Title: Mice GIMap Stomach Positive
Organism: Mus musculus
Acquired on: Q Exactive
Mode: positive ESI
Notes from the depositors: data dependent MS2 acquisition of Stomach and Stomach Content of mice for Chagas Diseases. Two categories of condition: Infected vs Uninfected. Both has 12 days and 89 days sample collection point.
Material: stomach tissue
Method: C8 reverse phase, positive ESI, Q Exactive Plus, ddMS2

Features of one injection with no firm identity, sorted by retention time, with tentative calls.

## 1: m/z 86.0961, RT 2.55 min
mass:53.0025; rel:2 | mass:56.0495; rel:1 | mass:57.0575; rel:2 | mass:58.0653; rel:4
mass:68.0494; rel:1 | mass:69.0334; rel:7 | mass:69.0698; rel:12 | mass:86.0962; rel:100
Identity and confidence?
Ion C5H12N+, likely [M+H]+ of C5H11N; structure open. Confidence 0.80.
Possible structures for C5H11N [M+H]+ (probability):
pentan-2-imine, CCCC(C)=N 0.15
Piperidine, C1CCNCC1 0.10
other 0.75
Peak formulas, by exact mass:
86.0962: C5H12N+ precursor
69.0698: C5H9+ loss of NH3
58.0653: C3H8N+ loss of C2H4
56.0495: C3H6N+ loss of C2H6

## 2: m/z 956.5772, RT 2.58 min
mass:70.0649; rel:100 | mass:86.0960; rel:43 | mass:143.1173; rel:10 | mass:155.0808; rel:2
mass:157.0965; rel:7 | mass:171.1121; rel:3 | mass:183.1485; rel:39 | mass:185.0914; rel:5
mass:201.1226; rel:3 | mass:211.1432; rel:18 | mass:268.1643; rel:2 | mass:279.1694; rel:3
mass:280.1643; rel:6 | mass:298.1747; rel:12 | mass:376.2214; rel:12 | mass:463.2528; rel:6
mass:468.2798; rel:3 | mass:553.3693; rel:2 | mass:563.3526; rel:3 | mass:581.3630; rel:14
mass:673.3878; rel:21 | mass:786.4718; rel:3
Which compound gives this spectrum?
Tentative composition C48H78N9O11+. Confidence 0.51.
Peak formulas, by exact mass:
376.2214: C20H30N3O4+
298.1747: C14H24N3O4+
280.1643: C14H22N3O3+
211.1432: C11H19N2O2+
185.0914: C8H13N2O3+
183.1485: C10H19N2O+
157.0965: C7H13N2O2+
143.1173: C7H15N2O+
86.0960: C5H12N+
70.0649: C4H8N+

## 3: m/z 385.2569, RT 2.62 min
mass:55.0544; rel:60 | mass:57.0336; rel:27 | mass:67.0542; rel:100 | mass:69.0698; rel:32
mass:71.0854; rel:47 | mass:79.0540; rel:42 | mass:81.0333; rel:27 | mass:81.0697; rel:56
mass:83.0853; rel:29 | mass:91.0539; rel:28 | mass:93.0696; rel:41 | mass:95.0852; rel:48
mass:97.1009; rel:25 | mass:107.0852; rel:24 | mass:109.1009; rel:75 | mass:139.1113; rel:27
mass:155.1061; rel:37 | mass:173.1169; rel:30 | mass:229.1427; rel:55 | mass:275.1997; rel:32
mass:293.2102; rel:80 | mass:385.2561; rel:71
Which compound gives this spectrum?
Tentatively the lipid MG 18:3;O2 (C21H36O6, [M+H]+). Confidence 0.61.
Peak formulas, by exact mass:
385.2561: C21H37O6+ precursor
293.2102: C18H29O3+ loss of C3H8O3
275.1997: C18H27O2+
229.1427: C12H21O4+
173.1169: C9H17O3+
155.1061: C9H15O2+
139.1113: C9H15O+
109.1009: C8H13+
107.0852: C8H11+
97.1009: C7H13+
95.0852: C7H11+
93.0696: C7H9+
91.0539: C7H7+
83.0853: C6H11+
81.0697: C6H9+
81.0333: C5H5O+
79.0540: C6H7+
71.0854: C5H11+
69.0698: C5H9+
67.0542: C5H7+
57.0336: C3H5O+
55.0544: C4H7+

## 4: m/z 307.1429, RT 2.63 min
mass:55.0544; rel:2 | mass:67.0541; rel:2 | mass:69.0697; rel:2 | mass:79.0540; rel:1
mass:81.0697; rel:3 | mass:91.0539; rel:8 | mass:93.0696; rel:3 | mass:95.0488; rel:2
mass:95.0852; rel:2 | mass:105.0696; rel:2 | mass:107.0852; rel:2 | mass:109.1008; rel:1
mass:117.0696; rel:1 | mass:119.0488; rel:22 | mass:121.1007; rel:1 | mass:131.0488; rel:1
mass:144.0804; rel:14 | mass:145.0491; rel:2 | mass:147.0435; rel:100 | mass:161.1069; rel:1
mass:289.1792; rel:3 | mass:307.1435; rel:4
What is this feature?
[M+H]+ of C19H18N2O2; best candidate, uncertain: O=C(C=Cc1ccc(O)cc1)NCCc1c[nH]c2ccccc12. Class: Indoles and derivatives. Confidence 0.55.
Possible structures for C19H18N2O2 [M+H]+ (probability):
O=C(C=Cc1ccc(O)cc1)NCCc1c[nH]c2ccccc12 0.55
O=C(C=Cc1ccc(O)cc1)NCCc1cc2ccccc2[nH]1 0.03
other 0.42
Peak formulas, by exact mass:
307.1435: C19H19N2O2+ precursor
147.0435: C9H7O2+
144.0804: C10H10N+
119.0488: C8H7O+
91.0539: C7H7+

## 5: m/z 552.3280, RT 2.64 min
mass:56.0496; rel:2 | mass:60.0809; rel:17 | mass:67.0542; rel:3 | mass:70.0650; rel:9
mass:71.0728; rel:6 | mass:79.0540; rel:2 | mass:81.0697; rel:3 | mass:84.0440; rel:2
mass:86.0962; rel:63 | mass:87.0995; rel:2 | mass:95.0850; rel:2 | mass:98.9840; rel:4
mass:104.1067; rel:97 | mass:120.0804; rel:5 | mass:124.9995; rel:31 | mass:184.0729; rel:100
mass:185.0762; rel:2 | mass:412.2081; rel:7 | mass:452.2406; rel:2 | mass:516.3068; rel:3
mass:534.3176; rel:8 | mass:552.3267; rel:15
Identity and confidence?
Tentatively the lipid LPC 18:2;O2 (C26H50NO9P, [M+H]+). Confidence 0.89.
Peak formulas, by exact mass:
552.3267: C26H51NO9P+ precursor
534.3176: C26H49NO8P+ loss of H2O
412.2081: C17H35NO8P+
184.0729: C5H15NO4P+
124.9995: C2H6O4P+
120.0804: C8H10N+
104.1067: C5H14NO+
98.9840: H4O4P+
86.0962: C5H12N+
70.0650: C4H8N+
60.0809: C3H10N+

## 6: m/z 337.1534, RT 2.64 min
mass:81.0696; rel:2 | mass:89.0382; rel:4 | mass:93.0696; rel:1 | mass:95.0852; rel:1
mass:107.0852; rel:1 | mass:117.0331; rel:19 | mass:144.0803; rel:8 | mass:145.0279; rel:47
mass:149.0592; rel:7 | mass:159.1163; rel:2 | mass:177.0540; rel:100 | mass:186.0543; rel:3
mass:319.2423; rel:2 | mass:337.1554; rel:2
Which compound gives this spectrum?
[M+H]+ of C20H20N2O3, probably COc1cc(C=CC(=O)NCCc2c[nH]c3ccccc23)ccc1O. Confidence 0.77.
Possible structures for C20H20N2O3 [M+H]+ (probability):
COc1cc(C=CC(=O)NCCc2c[nH]c3ccccc23)ccc1O 0.77
other 0.23
Peak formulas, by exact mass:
337.1554: C20H21N2O3+ precursor
177.0540: C10H9O3+ feruloyl acylium
149.0592: C9H9O2+ from *C=Cc1ccc(O)c(OC)c1
145.0279: C9H5O2+
144.0803: C10H10N+ from *CCc1c[nH]c2ccccc12
117.0331: C8H5O+
89.0382: C7H5+

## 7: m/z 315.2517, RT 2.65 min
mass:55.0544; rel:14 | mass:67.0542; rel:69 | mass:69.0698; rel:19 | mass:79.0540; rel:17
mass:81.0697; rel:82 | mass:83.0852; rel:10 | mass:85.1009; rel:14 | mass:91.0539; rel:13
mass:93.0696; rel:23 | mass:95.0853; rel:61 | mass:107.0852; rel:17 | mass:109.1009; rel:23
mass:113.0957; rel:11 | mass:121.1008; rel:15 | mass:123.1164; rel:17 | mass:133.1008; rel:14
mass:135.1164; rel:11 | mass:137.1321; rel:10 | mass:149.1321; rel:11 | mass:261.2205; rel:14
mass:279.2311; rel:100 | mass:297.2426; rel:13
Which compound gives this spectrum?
Ion C18H35O4+, likely [M+H]+ of C18H34O4; structure open. Class: Fatty Acyls. Confidence 0.92.
Peak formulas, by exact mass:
279.2311: C18H31O2+ loss of 2 H2O
261.2205: C18H29O+ loss of 3 H2O
149.1321: C11H17+
137.1321: C10H17+
135.1164: C10H15+
133.1008: C10H13+
123.1164: C9H15+
121.1008: C9H13+
113.0957: C7H13O+
109.1009: C8H13+
107.0852: C8H11+
95.0853: C7H11+
93.0696: C7H9+
91.0539: C7H7+
85.1009: C6H13+
83.0852: C6H11+
81.0697: C6H9+
79.0540: C6H7+
69.0698: C5H9+
67.0542: C5H7+
55.0544: C4H7+

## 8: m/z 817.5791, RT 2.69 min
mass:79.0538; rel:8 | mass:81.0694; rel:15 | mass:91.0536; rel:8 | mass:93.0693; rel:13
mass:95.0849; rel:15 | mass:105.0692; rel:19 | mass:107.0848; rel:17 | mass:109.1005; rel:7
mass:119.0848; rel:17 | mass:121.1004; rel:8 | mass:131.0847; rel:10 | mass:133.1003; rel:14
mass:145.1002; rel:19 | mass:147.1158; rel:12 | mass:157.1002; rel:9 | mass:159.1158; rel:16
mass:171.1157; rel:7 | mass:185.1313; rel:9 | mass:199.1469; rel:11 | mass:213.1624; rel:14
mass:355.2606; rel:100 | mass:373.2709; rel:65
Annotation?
The ion is C48H81O10+. Class: Steroids and steroid derivatives. Confidence 1.00.
Possible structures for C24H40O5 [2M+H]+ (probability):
cholic acid, CC(CCC(=O)O)C1CCC2C3C(O)CC4CC(O)CCC4(C)C3CC(O)C12C 0.30
other 0.70
Peak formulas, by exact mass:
213.1624: C16H21+
199.1469: C15H19+
185.1313: C14H17+
171.1157: C13H15+
159.1158: C12H15+
157.1002: C12H13+
147.1158: C11H15+
145.1002: C11H13+
133.1003: C10H13+
131.0847: C10H11+
121.1004: C9H13+
119.0848: C9H11+
109.1005: C8H13+
107.0848: C8H11+
105.0692: C8H9+
95.0849: C7H11+
93.0693: C7H9+
91.0536: C7H7+
81.0694: C6H9+
79.0538: C6H7+

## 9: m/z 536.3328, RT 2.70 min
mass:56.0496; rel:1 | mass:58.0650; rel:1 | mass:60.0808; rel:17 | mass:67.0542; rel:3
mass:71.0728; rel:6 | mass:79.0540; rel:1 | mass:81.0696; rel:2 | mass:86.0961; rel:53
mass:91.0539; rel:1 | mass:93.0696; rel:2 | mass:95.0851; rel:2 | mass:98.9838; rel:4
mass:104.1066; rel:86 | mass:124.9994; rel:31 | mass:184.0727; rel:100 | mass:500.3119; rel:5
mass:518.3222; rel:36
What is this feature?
Tentatively the lipid LPC 18:2;O (C26H50NO8P, [M+H]+). Confidence 0.94.
Peak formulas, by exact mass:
518.3222: C26H49NO7P+ loss of H2O
500.3119: C26H47NO6P+ loss of 2 H2O
184.0727: C5H15NO4P+
124.9994: C2H6O4P+
104.1066: C5H14NO+
86.0961: C5H12N+
60.0808: C3H10N+

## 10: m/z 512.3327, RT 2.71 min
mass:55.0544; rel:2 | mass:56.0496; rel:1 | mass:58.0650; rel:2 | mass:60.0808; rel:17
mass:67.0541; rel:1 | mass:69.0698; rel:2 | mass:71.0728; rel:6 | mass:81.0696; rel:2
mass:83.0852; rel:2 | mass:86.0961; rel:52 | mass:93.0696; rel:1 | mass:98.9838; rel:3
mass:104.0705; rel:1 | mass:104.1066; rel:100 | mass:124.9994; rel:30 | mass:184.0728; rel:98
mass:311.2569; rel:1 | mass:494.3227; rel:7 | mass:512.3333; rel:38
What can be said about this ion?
Tentatively the lipid LPC 16:0;O (C24H50NO8P, [M+H]+). Confidence 0.98.
Peak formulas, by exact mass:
512.3333: C24H51NO8P+ precursor
494.3227: C24H49NO7P+ loss of H2O
184.0728: C5H15NO4P+
124.9994: C2H6O4P+
104.1066: C5H14NO+
86.0961: C5H12N+
60.0808: C3H10N+

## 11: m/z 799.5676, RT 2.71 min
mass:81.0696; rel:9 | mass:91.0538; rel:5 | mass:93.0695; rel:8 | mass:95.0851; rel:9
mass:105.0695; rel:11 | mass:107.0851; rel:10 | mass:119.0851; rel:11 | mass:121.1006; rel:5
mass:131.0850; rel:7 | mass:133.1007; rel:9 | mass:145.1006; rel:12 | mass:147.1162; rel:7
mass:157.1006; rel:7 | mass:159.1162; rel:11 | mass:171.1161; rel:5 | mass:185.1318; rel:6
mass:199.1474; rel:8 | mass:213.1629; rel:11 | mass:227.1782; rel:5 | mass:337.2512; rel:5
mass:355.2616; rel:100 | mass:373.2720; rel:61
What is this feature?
Tentative composition C48H79O9+. Another ion of the same compound would help confirm this. Confidence 0.82.
Peak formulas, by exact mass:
373.2720: C24H37O3+
355.2616: C24H35O2+
337.2512: C24H33O+
227.1782: C17H23+
213.1629: C16H21+
199.1474: C15H19+
185.1318: C14H17+
171.1161: C13H15+
159.1162: C12H15+
157.1006: C12H13+
147.1162: C11H15+
145.1006: C11H13+
133.1007: C10H13+
131.0850: C10H11+
121.1006: C9H13+
119.0851: C9H11+
107.0851: C8H11+
105.0695: C8H9+
95.0851: C7H11+
93.0695: C7H9+
91.0538: C7H7+
81.0696: C6H9+

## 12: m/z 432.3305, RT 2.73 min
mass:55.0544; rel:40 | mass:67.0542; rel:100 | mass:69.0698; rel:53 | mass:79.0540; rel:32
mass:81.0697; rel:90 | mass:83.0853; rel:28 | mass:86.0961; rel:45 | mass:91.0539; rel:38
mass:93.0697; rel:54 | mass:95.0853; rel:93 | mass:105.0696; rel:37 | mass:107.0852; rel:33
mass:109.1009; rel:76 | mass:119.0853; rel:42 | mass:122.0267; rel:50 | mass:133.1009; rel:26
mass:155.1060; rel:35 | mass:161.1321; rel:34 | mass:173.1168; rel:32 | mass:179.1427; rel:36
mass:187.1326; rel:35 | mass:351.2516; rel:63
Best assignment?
Tentative composition C23H46NO6+. Another ion of the same compound would help confirm this. Confidence 0.81.
Peak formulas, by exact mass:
351.2516: C21H35O4+ loss of C2H11NO2
187.1326: C10H19O3+
179.1427: C12H19O+
173.1168: C9H17O3+
161.1321: C12H17+
155.1060: C9H15O2+
133.1009: C10H13+
119.0853: C9H11+
109.1009: C8H13+
107.0852: C8H11+
105.0696: C8H9+
95.0853: C7H11+
93.0697: C7H9+
91.0539: C7H7+
86.0961: C5H12N+
83.0853: C6H11+
81.0697: C6H9+
79.0540: C6H7+
69.0698: C5H9+
67.0542: C5H7+
55.0544: C4H7+

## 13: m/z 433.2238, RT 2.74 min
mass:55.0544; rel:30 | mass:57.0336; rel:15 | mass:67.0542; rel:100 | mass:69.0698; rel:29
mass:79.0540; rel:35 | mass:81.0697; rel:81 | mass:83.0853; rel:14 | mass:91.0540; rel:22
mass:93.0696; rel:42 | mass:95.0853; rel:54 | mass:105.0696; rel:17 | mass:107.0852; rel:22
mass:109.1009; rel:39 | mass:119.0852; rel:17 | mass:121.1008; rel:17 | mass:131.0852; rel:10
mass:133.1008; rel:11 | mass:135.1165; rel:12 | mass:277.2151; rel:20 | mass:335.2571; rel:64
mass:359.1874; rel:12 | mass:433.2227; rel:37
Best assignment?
Tentative formulas, best first: C21H37O7S+, score 0.27. Low-mass fragments fit 135.1165 C10H15+, 133.1008 C10H13+, 131.0852 C10H11+, 121.1008 C9H13+, 119.0852 C9H11+, 109.1009 C8H13+, 107.0852 C8H11+, 105.0696 C8H9+, 95.0853 C7H11+, 93.0696 C7H9+, 91.0540 C7H7+, 83.0853 C6H11+, 81.0697 C6H9+, 79.0540 C6H7+, 69.0698 C5H9+, 67.0542 C5H7+, 57.0336 C3H5O+, 55.0544 C4H7+. Possible markers: 91.0540 (benzyl or tropylium).

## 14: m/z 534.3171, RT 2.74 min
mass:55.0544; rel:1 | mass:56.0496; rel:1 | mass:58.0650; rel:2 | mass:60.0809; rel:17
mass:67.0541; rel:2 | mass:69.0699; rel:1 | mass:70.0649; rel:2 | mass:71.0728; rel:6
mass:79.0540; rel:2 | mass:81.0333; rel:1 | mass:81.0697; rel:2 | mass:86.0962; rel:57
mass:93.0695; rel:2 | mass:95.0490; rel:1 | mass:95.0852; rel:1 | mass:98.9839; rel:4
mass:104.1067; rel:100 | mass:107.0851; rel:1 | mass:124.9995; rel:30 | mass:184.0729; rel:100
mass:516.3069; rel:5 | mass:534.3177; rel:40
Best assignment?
Probably PC 18:2, C26H48NO8P, as [M+H]+. Confidence 0.87.
Peak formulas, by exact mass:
534.3177: C26H49NO8P+ precursor
516.3069: C26H47NO7P+ loss of H2O
184.0729: C5H15NO4P+
124.9995: C2H6O4P+
104.1067: C5H14NO+
98.9839: H4O4P+
86.0962: C5H12N+
60.0809: C3H10N+

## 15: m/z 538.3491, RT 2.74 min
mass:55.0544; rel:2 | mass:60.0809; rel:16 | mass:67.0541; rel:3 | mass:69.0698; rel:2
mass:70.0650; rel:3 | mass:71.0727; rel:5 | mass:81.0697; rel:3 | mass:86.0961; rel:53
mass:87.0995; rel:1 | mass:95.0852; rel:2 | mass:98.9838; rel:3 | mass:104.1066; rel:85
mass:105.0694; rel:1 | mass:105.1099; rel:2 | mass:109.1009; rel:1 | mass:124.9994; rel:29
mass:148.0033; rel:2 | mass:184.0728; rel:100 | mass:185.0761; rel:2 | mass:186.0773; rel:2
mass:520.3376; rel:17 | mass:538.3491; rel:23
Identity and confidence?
Probably LPC 18:1;O, C26H52NO8P, as [M+H]+. Confidence 0.90.
Peak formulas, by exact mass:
538.3491: C26H53NO8P+ precursor
520.3376: C26H51NO7P+ loss of H2O
184.0728: C5H15NO4P+
124.9994: C2H6O4P+
104.1066: C5H14NO+
86.0961: C5H12N+
60.0809: C3H10N+

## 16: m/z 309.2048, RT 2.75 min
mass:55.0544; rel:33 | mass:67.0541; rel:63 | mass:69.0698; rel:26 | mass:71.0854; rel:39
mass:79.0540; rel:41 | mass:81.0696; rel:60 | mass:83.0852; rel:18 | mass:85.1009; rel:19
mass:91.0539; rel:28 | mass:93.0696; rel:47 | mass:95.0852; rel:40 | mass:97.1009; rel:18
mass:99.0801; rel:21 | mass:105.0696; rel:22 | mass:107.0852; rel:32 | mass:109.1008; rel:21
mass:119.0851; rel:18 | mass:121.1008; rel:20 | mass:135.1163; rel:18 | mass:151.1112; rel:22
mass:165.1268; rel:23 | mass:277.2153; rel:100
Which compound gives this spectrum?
The ion is C18H29O4+. May be an in-source fragment. Confidence 1.00.
Peak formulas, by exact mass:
165.1268: C11H17O+
151.1112: C10H15O+
135.1163: C10H15+
121.1008: C9H13+
119.0851: C9H11+
109.1008: C8H13+
107.0852: C8H11+
105.0696: C8H9+
99.0801: C6H11O+
97.1009: C7H13+
95.0852: C7H11+
93.0696: C7H9+
91.0539: C7H7+
85.1009: C6H13+
83.0852: C6H11+
81.0696: C6H9+
79.0540: C6H7+
71.0854: C5H11+
69.0698: C5H9+
67.0541: C5H7+
55.0544: C4H7+

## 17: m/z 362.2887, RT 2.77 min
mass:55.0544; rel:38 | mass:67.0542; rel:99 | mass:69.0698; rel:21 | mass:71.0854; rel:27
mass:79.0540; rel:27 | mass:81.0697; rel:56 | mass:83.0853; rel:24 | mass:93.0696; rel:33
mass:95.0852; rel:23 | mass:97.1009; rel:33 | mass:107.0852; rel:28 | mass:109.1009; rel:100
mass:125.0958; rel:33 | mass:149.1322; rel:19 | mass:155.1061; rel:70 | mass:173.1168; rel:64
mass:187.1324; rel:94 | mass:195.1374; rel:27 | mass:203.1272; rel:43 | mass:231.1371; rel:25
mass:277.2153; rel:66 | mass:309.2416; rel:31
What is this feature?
Ion C19H40NO5+, likely [M+NH4]+ of C19H36O5; structure open. Class: Fatty Acyls. Confidence 0.99.
Peak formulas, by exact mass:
309.2416: C19H33O3+ loss of 2 H2O + NH3
277.2153: C18H29O2+ loss of CH11NO3
203.1272: C10H19O4+
195.1374: C12H19O2+
187.1324: C10H19O3+
173.1168: C9H17O3+
155.1061: C9H15O2+
149.1322: C11H17+
125.0958: C8H13O+
109.1009: C8H13+
107.0852: C8H11+
97.1009: C7H13+
95.0852: C7H11+
93.0696: C7H9+
83.0853: C6H11+
81.0697: C6H9+
79.0540: C6H7+
71.0854: C5H11+
69.0698: C5H9+
67.0542: C5H7+
55.0544: C4H7+

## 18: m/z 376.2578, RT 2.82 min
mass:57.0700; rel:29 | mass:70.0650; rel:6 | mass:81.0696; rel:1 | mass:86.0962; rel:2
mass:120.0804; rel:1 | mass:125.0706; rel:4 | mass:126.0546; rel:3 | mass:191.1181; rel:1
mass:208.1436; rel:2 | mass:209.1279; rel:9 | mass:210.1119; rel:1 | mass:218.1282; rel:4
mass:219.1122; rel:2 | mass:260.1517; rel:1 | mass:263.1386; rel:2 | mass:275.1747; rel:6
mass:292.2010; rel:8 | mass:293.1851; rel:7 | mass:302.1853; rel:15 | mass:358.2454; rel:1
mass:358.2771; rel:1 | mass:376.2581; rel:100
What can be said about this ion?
[M+H]+ of C21H33N3O3, probably CC(C)(C)C(=O)Nc1cc(NC(=O)C(C)(C)C)cc(NC(=O)C(C)(C)C)c1. Class: Benzene and substituted derivatives. Confidence 0.74.
Possible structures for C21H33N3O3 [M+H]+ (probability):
CC(C)(C)C(=O)Nc1cc(NC(=O)C(C)(C)C)cc(NC(=O)C(C)(C)C)c1 0.74
other 0.26
Peak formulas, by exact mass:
376.2581: C21H34N3O3+ precursor
302.1853: C17H24N3O2+ loss of C4H10O
293.1851: C16H25N2O3+ loss of C5H9N
292.2010: C16H26N3O2+ from *Nc1cc(NC(=O)C(C)(C)C)cc(NC(=O)C(C)(C)C)c1
275.1747: C16H23N2O2+ from *c1cc(NC(=O)C(C)(C)C)cc(NC(=O)C(C)(C)C)c1
263.1386: C14H19N2O3+
219.1122: C12H15N2O2+
218.1282: C12H16N3O+
209.1279: C11H17N2O2+
208.1436: C11H18N3O+
126.0546: C6H8NO2+
125.0706: C6H9N2O+
86.0962: C5H12N+
70.0650: C4H8N+
57.0700: C4H9+ from *C(C)(C)C

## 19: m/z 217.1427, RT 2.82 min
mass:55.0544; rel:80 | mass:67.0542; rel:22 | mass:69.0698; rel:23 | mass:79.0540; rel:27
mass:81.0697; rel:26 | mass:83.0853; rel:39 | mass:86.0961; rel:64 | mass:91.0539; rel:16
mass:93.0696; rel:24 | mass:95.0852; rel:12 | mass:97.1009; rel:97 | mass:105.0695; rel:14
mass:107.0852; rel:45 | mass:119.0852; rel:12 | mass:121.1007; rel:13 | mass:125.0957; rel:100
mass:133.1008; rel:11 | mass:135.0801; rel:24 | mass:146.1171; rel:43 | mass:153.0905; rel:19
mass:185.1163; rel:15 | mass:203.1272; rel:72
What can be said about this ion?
Neutral losses: CH4O to 185.1163. Low-mass fragments fit 146.1171 C7H16NO2+, 125.0957 C8H13O+, 97.1009 C7H13+, 95.0852 C7H11+, 86.0961 C5H12N+, 83.0853 C6H11+, 81.0697 C6H9+, 69.0698 C5H9+, 67.0542 C5H7+, 55.0544 C4H7+. Possible markers: 86.0961 (leucine or isoleucine immonium).

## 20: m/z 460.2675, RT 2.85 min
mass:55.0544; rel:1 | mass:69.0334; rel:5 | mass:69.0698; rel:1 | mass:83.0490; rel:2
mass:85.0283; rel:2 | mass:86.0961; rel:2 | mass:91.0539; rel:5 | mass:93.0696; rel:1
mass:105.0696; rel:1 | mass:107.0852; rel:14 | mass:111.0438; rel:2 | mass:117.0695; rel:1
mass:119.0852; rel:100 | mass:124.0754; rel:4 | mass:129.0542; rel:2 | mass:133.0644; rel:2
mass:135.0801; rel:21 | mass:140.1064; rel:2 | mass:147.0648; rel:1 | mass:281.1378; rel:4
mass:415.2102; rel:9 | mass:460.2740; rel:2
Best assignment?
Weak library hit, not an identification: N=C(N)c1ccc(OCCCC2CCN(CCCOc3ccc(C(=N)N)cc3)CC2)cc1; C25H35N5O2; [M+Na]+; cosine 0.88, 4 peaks. Tentative formulas, best first: C26H38NO6+, score 0.87. Under C26H38NO6+: fragments: 415.2102 C24H31O6+, 281.1378 C15H21O5+, 135.0801 C9H11O+, 124.0754 C7H10NO+, 119.0852 C9H11+, 107.0852 C8H11+, 91.0539 C7H7+, 69.0334 C4H5O+.

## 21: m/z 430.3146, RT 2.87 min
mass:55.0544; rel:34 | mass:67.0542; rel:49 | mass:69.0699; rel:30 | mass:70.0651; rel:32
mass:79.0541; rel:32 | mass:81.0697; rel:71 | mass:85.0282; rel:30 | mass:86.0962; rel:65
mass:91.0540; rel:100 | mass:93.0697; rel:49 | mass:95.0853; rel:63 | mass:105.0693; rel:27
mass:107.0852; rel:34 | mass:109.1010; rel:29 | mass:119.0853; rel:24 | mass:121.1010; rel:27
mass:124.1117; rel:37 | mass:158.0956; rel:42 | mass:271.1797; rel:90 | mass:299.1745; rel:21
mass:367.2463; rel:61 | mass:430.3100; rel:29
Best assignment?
Tentative composition C23H44NO6+. A better scan would help confirm this. Confidence 0.85.
Peak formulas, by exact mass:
430.3100: C23H44NO6+ precursor
367.2463: C21H35O5+ loss of C2H9NO
158.0956: C11H12N+
124.1117: C8H14N+
121.1010: C9H13+
119.0853: C9H11+
109.1010: C8H13+
107.0852: C8H11+
105.0693: C8H9+
95.0853: C7H11+
93.0697: C7H9+
91.0540: C7H7+
86.0962: C5H12N+
85.0282: C4H5O2+
81.0697: C6H9+
79.0541: C6H7+
70.0651: C4H8N+
69.0699: C5H9+
67.0542: C5H7+
55.0544: C4H7+

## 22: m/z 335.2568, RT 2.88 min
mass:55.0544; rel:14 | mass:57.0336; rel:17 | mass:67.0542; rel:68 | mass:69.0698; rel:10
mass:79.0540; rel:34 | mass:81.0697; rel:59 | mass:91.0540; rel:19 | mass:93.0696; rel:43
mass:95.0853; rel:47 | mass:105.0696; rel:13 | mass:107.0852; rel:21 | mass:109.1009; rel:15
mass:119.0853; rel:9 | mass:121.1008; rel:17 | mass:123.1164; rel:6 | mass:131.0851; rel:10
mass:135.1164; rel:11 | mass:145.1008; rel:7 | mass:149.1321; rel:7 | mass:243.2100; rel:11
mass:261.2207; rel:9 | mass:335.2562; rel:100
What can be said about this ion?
Tentatively the lipid MG 18:3 (C21H36O4, [M+H-H2O]+). Confidence 0.60.
Peak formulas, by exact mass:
335.2562: C21H35O3+ precursor
261.2207: C18H29O+ loss of C3H6O2
243.2100: C18H27+ loss of C3H8O3
149.1321: C11H17+
145.1008: C11H13+
135.1164: C10H15+
131.0851: C10H11+
123.1164: C9H15+
121.1008: C9H13+
119.0853: C9H11+
109.1009: C8H13+
107.0852: C8H11+
105.0696: C8H9+
95.0853: C7H11+
93.0696: C7H9+
91.0540: C7H7+
81.0697: C6H9+
79.0540: C6H7+
69.0698: C5H9+
67.0542: C5H7+
57.0336: C3H5O+
55.0544: C4H7+
